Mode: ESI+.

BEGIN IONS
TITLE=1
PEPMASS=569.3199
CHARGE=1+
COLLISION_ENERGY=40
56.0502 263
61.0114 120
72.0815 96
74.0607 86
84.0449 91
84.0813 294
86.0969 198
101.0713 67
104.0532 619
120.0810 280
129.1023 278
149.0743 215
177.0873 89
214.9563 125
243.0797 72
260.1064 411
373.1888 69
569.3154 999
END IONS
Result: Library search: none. No formula scored well. Small ions: 129.1023 C6H13N2O+, 120.0810 C8H10N+, 101.0713 C4H9N2O+, 86.0969 C5H12N+, 84.0813 C5H10N+, 84.0449 C4H6NO+, 74.0607 C3H8NO+, 72.0815 C4H10N+, 56.0502 C3H6N+. Possible markers: 120.0810 (phenylalanine immonium), 86.0969 (leucine or isoleucine immonium), 84.0813 (lysine or pipecolate immonium). Eluted at 5.5 min.

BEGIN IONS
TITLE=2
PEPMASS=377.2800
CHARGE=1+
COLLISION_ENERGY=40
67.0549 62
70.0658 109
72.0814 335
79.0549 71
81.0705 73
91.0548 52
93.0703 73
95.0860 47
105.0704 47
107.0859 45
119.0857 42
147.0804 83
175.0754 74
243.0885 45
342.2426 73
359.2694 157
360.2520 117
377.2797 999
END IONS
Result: Likely formula C22H36N2O3 ([M+H]+, ion C22H37N2O3+). Confidence 0.74. Eluted at 5.5 min.
Annotated peaks: 67.0549 C5H7+; 70.0658 C4H8N+; 72.0814 C4H10N+; 79.0549 C6H7+; 81.0705 C6H9+; 91.0548 C7H7+; 93.0703 C7H9+; 95.0860 C7H11+; 105.0704 C8H9+; 107.0859 C8H11+; 119.0857 C9H11+; 147.0804 C10H11O+; 175.0754 C11H11O2+; 342.2426 C22H32NO2+; 359.2694 C22H35N2O2+; 377.2797 C22H37N2O3+ (precursor)

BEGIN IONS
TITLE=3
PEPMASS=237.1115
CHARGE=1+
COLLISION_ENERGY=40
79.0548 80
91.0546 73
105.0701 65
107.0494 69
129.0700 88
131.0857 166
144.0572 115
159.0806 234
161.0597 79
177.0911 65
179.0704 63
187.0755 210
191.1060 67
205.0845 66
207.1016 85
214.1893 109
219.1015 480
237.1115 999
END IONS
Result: The ion is C13H17O4+. A better scan would help confirm this. Confidence 0.97. Eluted at 5.5 min.
Annotated peaks: 79.0548 C6H7+; 91.0546 C7H7+; 105.0701 C8H9+; 107.0494 C7H7O+; 129.0700 C10H9+; 131.0857 C10H11+; 144.0572 C10H8O+•; 159.0806 C11H11O+; 161.0597 C10H9O2+; 177.0911 C11H13O2+; 179.0704 C10H11O3+; 187.0755 C12H11O2+; 207.1016 C12H15O3+; 219.1015 C13H15O3+; 237.1115 C13H17O4+ (precursor)

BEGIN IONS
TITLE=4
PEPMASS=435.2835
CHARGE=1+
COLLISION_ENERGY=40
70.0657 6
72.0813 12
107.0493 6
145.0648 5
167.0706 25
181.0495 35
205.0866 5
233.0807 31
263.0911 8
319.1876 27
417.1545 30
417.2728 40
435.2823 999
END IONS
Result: Likely formula C22H40N2O5 ([M+Na]+, ion C22H40N2NaO5+). Another ion of the same compound would help confirm this. Confidence 0.87. Eluted at 5.5 min.
Annotated peaks: 70.0657 C4H8N+; 72.0813 C4H10N+; 107.0493 C7H7O+; 145.0648 C10H9O+; 167.0706 C9H11O3+; 181.0495 C9H9O4+; 205.0866 C12H13O3+; 233.0807 C13H13O4+; 319.1876 C17H28NaO4+; 417.2728 C22H38N2NaO4+; 435.2823 C22H40N2NaO5+ (precursor)

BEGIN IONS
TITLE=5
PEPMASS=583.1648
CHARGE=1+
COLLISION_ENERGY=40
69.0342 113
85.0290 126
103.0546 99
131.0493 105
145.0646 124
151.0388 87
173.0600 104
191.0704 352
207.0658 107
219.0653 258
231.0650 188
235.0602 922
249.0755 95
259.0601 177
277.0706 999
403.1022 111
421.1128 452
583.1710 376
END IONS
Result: Tentative composition C26H31O15+. Confidence 0.63. Eluted at 5.6 min.
Annotated peaks: 69.0342 C4H5O+; 85.0290 C4H5O2+; 103.0546 C8H7+; 131.0493 C9H7O+; 145.0646 C10H9O+; 151.0388 C8H7O3+; 173.0600 C11H9O2+; 191.0704 C11H11O3+; 207.0658 C11H11O4+; 219.0653 C12H11O4+; 231.0650 C13H11O4+; 235.0602 C12H11O5+; 249.0755 C13H13O5+; 259.0601 C14H11O5+; 277.0706 C14H13O6+; 403.1022 C20H19O9+; 421.1128 C20H21O10+; 583.1710 C26H31O15+ (precursor)

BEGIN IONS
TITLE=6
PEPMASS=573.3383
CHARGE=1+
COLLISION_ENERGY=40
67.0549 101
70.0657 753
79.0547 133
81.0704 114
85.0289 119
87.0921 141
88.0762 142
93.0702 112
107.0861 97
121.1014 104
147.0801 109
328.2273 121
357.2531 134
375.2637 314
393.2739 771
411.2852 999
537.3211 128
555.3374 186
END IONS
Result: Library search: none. No formula scored well. Losses from the precursor: C6H10O5 to 411.2852. Small ions: 121.1014 C9H13+, 107.0861 C8H11+, 93.0702 C7H9+, 88.0762 C4H10NO+, 87.0921 C4H11N2+, 85.0289 C4H5O2+, 81.0704 C6H9+, 79.0547 C6H7+, 70.0657 C4H8N+, 67.0549 C5H7+. Possible markers: 70.0657 (proline immonium). Eluted at 5.6 min.

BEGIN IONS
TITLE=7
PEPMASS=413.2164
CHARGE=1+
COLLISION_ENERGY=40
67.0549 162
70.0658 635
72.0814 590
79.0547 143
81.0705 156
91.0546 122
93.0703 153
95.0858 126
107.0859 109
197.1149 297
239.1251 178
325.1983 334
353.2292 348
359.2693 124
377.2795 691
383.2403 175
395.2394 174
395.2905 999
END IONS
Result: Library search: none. No formula scored well. Small ions: 107.0859 C8H11+, 95.0858 C7H11+, 93.0703 C7H9+, 91.0546 C7H7+, 81.0705 C6H9+, 79.0547 C6H7+, 72.0814 C4H10N+, 70.0658 C4H8N+, 67.0549 C5H7+. Possible markers: 70.0658 (proline immonium). The spectrum may be mixed. Eluted at 5.6 min.

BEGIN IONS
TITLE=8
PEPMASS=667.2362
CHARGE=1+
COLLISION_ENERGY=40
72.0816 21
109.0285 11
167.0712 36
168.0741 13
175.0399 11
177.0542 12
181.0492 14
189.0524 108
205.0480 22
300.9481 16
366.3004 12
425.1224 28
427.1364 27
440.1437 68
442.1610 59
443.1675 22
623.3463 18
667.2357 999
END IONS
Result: Likely formula C33H40O13 ([M+Na]+, ion C33H40NaO13+). Class: Furanoid lignans. A better scan would help confirm this. Confidence 0.91. Eluted at 5.6 min.
Ranked candidates for C33H40O13 [M+Na]+: COc1cc(C2OCC3C(c4cc(OC)c(OC(CO)C(O)c5ccc(OC)c(O)c5OC)c(OC)c4)OCC23)cc(OC)c1O: 5%; COc1cc(C(O)C(CO)Oc2c(OC)cc(C3OCC4C(c5cc(OC)c(O)c(OC)c5)OCC34)cc2OC)cc(OC)c1O: 4%; COc1cc(CC2COC(c3cc(OC)c(OC(CO)C(=O)c4cc(OC)c(O)c(OC)c4)c(OC)c3)C2CO)cc(OC)c1O (in silico): 3%; something else: 88%
Annotated peaks: 109.0285 C6H5O2+; 167.0712 C9H11O3+; 175.0399 C10H7O3+; 177.0542 C10H9O3+; 181.0492 C9H9O4+; 189.0524 C9H10NaO3+; 205.0480 C9H10NaO4+; 425.1224 C21H22NaO8+; 427.1364 C21H24NaO8+; 440.1437 C22H25NaO8+•; 442.1610 C22H27NaO8+•; 443.1675 C22H28NaO8+; 667.2357 C33H40NaO13+ (precursor)

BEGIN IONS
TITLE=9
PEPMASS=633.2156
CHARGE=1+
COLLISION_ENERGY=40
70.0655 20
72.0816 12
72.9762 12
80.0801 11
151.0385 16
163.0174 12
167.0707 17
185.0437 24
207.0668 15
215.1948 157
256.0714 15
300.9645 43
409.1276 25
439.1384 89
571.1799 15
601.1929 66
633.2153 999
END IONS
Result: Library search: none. No formula scored well. Losses from the precursor: CH4O to 601.1929. Small ions: 72.0816 C4H10N+, 70.0655 C4H8N+. Eluted at 5.6 min.

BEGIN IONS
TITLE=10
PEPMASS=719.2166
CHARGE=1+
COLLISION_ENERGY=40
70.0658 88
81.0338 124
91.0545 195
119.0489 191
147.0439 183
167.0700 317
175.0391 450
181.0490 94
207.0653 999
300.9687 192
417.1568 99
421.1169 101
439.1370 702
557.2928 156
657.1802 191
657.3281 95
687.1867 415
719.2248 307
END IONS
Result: Tentative composition C34H39O17+. Another ion of the same compound would help confirm this. Confidence 0.62. Eluted at 5.6 min.
Annotated peaks: 81.0338 C5H5O+; 91.0545 C7H7+; 119.0489 C8H7O+; 147.0439 C9H7O2+; 167.0700 C9H11O3+; 175.0391 C10H7O3+; 207.0653 C11H11O4+; 300.9687 C6H5O14+; 417.1568 C22H25O8+; 719.2248 C34H39O17+ (precursor)

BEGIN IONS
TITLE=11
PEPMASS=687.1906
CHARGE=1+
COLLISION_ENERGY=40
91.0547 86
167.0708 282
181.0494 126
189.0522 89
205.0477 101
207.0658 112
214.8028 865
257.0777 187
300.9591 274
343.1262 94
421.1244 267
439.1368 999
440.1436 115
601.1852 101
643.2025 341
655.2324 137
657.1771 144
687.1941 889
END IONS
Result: Tentative composition C31H36NaO16+. Confidence 0.71. Eluted at 5.7 min.
Annotated peaks: 91.0547 C7H7+; 167.0708 C9H11O3+; 181.0494 C9H9O4+; 189.0522 C9H10NaO3+; 205.0477 C9H10NaO4+; 207.0658 C11H11O4+; 439.1368 C22H24NaO8+; 440.1436 C22H25NaO8+•; 643.2025 C30H36NaO14+; 687.1941 C31H36NaO16+ (precursor)

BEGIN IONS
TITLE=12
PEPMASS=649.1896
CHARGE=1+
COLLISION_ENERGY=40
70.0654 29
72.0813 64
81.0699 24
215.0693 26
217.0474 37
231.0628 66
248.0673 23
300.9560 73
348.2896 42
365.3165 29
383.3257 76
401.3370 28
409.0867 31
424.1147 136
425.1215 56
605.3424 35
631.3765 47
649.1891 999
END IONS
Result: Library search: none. No formula scored well. Small ions: 81.0699 C6H9+, 72.0813 C4H10N+, 70.0654 C4H8N+. Possible markers: 70.0654 (proline immonium). Eluted at 5.7 min.

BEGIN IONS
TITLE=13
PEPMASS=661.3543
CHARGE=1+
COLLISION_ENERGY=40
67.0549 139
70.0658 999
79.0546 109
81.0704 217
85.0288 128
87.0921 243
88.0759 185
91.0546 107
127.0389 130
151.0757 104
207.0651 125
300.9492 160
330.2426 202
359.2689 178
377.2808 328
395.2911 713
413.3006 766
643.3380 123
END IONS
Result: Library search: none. Ranked ion formulas (unconfirmed): C31H53N2O13+ 0.21. Small ions: 91.0546 C7H7+, 88.0759 C4H10NO+, 87.0921 C4H11N2+, 85.0288 C4H5O2+, 81.0704 C6H9+, 79.0546 C6H7+, 70.0658 C4H8N+, 67.0549 C5H7+. Possible markers: 70.0658 (proline immonium). Eluted at 5.7 min.

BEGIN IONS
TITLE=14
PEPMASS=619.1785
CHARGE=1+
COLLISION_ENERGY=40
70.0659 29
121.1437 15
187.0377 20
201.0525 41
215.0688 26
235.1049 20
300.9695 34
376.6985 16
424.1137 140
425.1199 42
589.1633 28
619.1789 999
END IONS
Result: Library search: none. No formula scored well. Small ions: 70.0659 C4H8N+. Possible markers: 70.0659 (proline immonium). Eluted at 5.7 min.

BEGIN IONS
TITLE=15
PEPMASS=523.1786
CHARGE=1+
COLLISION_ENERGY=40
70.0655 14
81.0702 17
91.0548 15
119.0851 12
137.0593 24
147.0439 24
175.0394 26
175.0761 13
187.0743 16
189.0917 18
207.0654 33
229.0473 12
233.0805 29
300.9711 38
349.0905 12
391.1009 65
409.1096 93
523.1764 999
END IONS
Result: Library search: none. No formula scored well. Small ions: 91.0548 C7H7+, 81.0702 C6H9+, 70.0655 C4H8N+. Possible markers: 91.0548 (benzyl or tropylium), 70.0655 (proline immonium). Eluted at 5.7 min.

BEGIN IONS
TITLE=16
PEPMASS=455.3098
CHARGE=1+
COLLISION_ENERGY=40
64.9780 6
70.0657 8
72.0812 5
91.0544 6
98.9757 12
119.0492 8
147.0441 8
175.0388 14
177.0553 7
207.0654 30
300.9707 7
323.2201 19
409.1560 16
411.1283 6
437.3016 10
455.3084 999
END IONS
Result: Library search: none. No formula scored well. Losses from the precursor: H2O to 437.3016. Small ions: 91.0544 C7H7+, 72.0812 C4H10N+, 70.0657 C4H8N+. Possible markers: 91.0544 (benzyl or tropylium), 70.0657 (proline immonium). Eluted at 5.8 min.

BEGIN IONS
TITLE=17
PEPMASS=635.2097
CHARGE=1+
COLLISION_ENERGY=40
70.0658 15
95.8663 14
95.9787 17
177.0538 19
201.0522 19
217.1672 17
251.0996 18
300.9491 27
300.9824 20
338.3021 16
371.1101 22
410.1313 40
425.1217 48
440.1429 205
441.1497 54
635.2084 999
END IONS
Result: Tentative composition C32H36NaO12+. A better scan would help confirm this. Eluted at 5.8 min.

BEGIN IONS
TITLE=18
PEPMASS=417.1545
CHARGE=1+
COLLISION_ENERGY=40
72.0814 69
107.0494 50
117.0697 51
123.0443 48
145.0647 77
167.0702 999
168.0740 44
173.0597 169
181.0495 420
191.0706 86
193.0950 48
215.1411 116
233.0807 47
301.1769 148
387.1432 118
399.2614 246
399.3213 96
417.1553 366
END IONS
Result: Likely formula C22H24O8 ([M+H]+, ion C22H25O8+). Confidence 0.78. The spectrum may be mixed. Eluted at 5.8 min.
Ranked candidates for C22H26O9 [M+H-H2O]+: Ciwujiatone, COc1cc(C(=O)C2COC(c3cc(OC)c(O)c(OC)c3)C2CO)cc(OC)c1O: 10%; something else: 90%
Annotated peaks: 107.0494 C7H7O+; 117.0697 C9H9+; 123.0443 C7H7O2+; 145.0647 C10H9O+; 167.0702 C9H11O3+; 173.0597 C11H9O2+; 181.0495 C9H9O4+; 191.0706 C11H11O3+; 233.0807 C13H13O4+; 417.1553 C22H25O8+ (precursor)

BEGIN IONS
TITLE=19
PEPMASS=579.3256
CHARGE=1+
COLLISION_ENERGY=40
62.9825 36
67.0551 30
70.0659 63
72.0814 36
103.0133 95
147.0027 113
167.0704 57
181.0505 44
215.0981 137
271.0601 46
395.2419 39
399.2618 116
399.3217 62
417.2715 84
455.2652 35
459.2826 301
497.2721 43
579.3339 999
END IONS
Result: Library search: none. No formula scored well. Losses from the precursor: C6H12O6 to 399.2618. Small ions: 72.0814 C4H10N+, 70.0659 C4H8N+. Possible markers: 70.0659 (proline immonium). Eluted at 5.8 min.

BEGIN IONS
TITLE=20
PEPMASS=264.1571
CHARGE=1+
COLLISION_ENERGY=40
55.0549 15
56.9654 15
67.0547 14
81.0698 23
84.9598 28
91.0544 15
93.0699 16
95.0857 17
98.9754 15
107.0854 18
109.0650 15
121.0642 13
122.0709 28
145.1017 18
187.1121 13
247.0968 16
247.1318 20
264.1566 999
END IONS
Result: The ion is C13H23NNaO3+. Another ion of the same compound would help confirm this. Confidence 0.93. Eluted at 5.9 min.
Annotated peaks: 55.0549 C4H7+; 67.0547 C5H7+; 81.0698 C6H9+; 91.0544 C7H7+; 93.0699 C7H9+; 95.0857 C7H11+; 107.0854 C8H11+; 109.0650 C7H9O+; 121.0642 C8H9O+; 145.1017 C11H13+; 187.1121 C13H15O+; 247.1318 C13H20NaO3+; 264.1566 C13H23NNaO3+ (precursor)

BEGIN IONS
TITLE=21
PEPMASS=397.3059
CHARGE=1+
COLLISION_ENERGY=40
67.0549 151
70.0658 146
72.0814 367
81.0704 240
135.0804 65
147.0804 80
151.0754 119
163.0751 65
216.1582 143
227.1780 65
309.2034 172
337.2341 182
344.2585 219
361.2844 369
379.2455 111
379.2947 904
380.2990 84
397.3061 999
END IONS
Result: Likely formula C22H40N2O4 ([M+H]+, ion C22H41N2O4+). The spectrum may be mixed. Eluted at 5.9 min.

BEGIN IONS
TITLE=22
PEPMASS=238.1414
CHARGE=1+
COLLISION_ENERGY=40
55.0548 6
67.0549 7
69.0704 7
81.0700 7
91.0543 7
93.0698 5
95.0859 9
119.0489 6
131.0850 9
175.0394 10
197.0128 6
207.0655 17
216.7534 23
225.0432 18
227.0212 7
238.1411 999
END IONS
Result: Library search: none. No formula scored well. Small ions: 95.0859 C7H11+, 81.0700 C6H9+, 69.0704 C5H9+, 67.0549 C5H7+, 55.0548 C4H7+. Eluted at 5.9 min.

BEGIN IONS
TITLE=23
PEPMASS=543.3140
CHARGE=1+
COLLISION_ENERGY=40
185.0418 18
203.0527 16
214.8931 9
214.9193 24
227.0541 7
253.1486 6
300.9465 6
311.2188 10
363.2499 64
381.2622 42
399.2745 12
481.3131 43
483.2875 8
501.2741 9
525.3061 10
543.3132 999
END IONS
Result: Likely formula C26H48O10 ([M+Na]+, ion C26H48NaO10+). Confidence 0.94. Eluted at 5.9 min.
Annotated peaks: 185.0418 C6H10NaO5+; 203.0527 C6H12NaO6+; 227.0541 C8H12NaO6+; 381.2622 C20H38NaO5+; 399.2745 C22H39O6+; 481.3131 C25H46NaO7+; 525.3061 C26H46NaO9+; 543.3132 C26H48NaO10+ (precursor)

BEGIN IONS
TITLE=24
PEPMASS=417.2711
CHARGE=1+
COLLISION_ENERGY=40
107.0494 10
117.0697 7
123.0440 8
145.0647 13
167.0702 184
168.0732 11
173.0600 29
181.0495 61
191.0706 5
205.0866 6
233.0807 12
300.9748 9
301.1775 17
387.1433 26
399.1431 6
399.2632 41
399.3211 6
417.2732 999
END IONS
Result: Tentative composition C22H38N2NaO4+. Another ion of the same compound would help confirm this. Confidence 0.77. Eluted at 5.9 min.
Annotated peaks: 107.0494 C7H7O+; 123.0440 C7H7O2+; 145.0647 C10H9O+; 167.0702 C9H11O3+; 173.0600 C11H9O2+; 181.0495 C9H9O4+; 301.1775 C17H26NaO3+; 399.2632 C22H36N2NaO3+; 417.2732 C22H38N2NaO4+ (precursor)

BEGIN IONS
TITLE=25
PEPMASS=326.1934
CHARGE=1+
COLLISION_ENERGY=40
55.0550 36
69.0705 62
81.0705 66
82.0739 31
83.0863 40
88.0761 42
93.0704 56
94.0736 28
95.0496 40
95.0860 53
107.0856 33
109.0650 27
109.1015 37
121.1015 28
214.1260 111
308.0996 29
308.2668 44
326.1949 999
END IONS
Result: Tentative composition C15H29NNaO5+. Another ion of the same compound would help confirm this. Confidence 0.87. The spectrum may be mixed. Eluted at 5.9 min.
Annotated peaks: 55.0550 C4H7+; 69.0705 C5H9+; 81.0705 C6H9+; 83.0863 C6H11+; 88.0761 C4H10NO+; 93.0704 C7H9+; 95.0496 C6H7O+; 95.0860 C7H11+; 107.0856 C8H11+; 109.0650 C7H9O+; 109.1015 C8H13+; 121.1015 C9H13+; 326.1949 C15H29NNaO5+ (precursor)

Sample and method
Organism: Triticum aestivum
Instrument: Thermo Q Exactive HF-X Orbitrap
Sample: strain: Zhoumai 22; extract: 80% methanol; method: positive polarity, C18; material: grain; sample source: wheat grains; cultivar: ZM22
Data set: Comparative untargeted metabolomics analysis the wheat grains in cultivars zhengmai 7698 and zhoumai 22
